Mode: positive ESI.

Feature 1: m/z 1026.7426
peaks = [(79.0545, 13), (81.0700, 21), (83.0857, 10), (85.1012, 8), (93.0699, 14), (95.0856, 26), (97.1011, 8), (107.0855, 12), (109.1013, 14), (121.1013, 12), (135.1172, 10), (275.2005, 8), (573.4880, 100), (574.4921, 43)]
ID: Small ions: 135.1172 C10H15+, 109.1013 C8H13+, 107.0855 C8H11+, 97.1011 C7H13+, 95.0856 C7H11+, 93.0699 C7H9+, 85.1012 C6H13+, 83.0857 C6H11+, 81.0700 C6H9+, 79.0545 C6H7+. Retention time: 420 s.

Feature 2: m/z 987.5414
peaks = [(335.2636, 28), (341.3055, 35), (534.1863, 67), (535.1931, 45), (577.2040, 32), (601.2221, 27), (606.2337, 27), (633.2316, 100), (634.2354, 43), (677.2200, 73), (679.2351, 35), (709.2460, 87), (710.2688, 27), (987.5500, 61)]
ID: No annotation. Retention time: 420 s.

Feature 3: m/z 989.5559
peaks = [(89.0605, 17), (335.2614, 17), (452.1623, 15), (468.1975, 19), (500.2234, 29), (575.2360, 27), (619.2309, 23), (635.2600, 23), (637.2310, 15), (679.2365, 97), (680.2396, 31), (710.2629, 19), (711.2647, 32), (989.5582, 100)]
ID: Small ions: 89.0605 C4H9O2+. Retention time: 419 s.

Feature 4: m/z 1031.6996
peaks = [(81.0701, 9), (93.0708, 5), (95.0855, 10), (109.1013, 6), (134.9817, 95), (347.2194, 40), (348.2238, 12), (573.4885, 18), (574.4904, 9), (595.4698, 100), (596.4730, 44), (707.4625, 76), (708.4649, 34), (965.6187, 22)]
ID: Small ions: 109.1013 C8H13+, 95.0855 C7H11+, 93.0708 C7H9+, 81.0701 C6H9+. Retention time: 419 s.

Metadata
Species: Zea mays
Mass spectrometer: Q-Exactive
Preparation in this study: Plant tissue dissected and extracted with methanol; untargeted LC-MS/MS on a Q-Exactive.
Treatment: untreated control
Extract: methanol
Material: corn plant tissue
Title: Corn-Bacillus Interaction V
MassIVE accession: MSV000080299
